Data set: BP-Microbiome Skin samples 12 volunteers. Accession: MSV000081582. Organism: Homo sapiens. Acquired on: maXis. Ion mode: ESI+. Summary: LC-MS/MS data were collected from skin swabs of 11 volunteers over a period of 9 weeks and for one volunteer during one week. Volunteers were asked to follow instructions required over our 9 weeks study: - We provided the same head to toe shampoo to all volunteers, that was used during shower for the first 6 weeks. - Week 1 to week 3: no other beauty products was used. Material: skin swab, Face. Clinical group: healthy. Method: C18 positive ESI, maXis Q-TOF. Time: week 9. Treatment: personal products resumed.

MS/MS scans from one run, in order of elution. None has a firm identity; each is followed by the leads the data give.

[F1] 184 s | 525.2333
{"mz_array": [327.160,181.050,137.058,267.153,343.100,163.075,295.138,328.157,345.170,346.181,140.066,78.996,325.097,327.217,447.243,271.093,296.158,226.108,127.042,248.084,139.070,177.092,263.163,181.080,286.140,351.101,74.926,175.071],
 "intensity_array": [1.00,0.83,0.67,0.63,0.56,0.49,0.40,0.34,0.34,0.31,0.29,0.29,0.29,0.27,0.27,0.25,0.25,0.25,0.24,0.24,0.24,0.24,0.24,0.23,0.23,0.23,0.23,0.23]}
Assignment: Tentative composition C26H37O11+. This scan alone may not settle the call. Much of the strong signal is not assigned to this ion.

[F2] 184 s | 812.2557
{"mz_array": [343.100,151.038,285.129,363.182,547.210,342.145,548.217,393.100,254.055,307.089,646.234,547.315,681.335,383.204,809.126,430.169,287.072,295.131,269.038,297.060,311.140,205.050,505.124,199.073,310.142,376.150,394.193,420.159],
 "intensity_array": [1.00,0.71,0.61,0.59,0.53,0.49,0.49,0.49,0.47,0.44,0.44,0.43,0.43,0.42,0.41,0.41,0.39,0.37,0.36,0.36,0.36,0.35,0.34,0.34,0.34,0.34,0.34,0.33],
 "label": ["C15H19O9+","C8H7O3+","C21H17O+","","","","","C15H21O12+","","","C28H40NO16+","","","C20H31O7+","","C19H28NO10+","","C19H19O3+","","C13H13O8+","C23H19O+","C11H9O4+","C13H29O20+","","C19H20NO3+","","","C28H22NO3+"]}
Assignment: Tentative composition C36H46NO20+. This scan alone may not settle the call. (p = 0.73)

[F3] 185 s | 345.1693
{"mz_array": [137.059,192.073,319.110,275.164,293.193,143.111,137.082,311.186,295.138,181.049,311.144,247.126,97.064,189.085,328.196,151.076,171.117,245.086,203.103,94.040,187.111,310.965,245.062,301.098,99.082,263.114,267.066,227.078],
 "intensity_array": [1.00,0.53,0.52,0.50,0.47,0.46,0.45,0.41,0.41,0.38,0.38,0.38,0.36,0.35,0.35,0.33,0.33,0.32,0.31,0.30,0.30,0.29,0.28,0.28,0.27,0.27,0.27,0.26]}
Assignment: Ion C20H25O5+, likely [M+H]+ of C20H24O5; structure open. Much of the strong signal is not assigned to this ion.

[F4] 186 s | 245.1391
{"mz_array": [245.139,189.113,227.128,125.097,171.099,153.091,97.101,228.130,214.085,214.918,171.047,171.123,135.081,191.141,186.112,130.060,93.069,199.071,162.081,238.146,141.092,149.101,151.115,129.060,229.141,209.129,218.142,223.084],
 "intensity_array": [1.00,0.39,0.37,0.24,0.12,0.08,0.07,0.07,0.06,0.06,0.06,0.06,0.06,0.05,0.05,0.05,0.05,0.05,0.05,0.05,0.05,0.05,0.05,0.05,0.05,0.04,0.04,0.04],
 "label": ["C12H21O5+ precursor","C9H17O4+","C12H19O4+","C8H13O+","","C9H13O2+","C7H13+","","","","","","C9H11O+","","","","C7H9+","","","","C8H13O2+","","","","","","",""]}
Assignment: Tentative composition C12H21O5+. (p = 0.81)

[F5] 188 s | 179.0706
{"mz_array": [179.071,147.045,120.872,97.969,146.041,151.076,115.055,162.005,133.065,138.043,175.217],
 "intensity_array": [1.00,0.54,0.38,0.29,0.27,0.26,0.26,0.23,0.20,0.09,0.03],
 "label": ["C10H11O3+ precursor","C9H7O2+","","","","C9H11O2+","C9H7+","","C9H9O+","",""]}
Assignment: Ion C10H11O3+, likely [M+H]+ of C10H10O3; structure open. (p = 0.77).
Structure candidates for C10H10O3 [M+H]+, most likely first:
  7-methoxy-3,8a-dihydrochromen-2-one, COC1=CC2OC(=O)CC=C2C=C1 0.09
  Methyl 4-hydroxycinnamate, COC(=O)C=Cc1ccc(O)cc1 0.05
  something else 0.86

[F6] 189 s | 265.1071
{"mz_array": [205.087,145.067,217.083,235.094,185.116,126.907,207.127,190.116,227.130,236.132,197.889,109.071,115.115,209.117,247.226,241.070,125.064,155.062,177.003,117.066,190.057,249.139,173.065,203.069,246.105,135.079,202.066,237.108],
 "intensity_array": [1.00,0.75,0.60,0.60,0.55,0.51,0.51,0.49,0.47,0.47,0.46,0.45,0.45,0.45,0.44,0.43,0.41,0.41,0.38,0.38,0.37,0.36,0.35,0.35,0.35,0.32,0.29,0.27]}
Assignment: Tentative composition C14H17O5+. Much of the strong signal is not assigned to this ion.

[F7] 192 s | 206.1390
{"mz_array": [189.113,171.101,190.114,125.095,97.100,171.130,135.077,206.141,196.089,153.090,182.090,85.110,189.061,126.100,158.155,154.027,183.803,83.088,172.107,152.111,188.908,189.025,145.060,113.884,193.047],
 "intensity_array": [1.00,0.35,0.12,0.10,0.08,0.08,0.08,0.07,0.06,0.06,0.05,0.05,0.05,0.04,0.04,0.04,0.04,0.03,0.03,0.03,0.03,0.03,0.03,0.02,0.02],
 "label": ["C9H17O4+","C9H15O3+","","C8H13O+","C7H13+","","","","","C9H13O2+","","","","","","","","","","","","","","",""]}
Assignment: [M+NH4]+ of C9H16O4, probably Azelaic acid, O=C(O)CCCCCCCC(=O)O. Class: Fatty Acyls. (p = 0.82).
Structure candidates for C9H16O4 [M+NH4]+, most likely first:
  Azelaic acid, O=C(O)CCCCCCCC(=O)O 0.82
  something else 0.18

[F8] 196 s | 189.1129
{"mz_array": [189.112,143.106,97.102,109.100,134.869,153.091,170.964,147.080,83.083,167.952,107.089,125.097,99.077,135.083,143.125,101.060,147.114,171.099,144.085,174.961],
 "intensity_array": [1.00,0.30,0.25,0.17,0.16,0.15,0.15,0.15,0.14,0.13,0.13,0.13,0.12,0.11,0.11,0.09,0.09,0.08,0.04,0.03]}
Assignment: Ion C9H17O4+, likely [M+H]+ of C9H16O4; structure open.
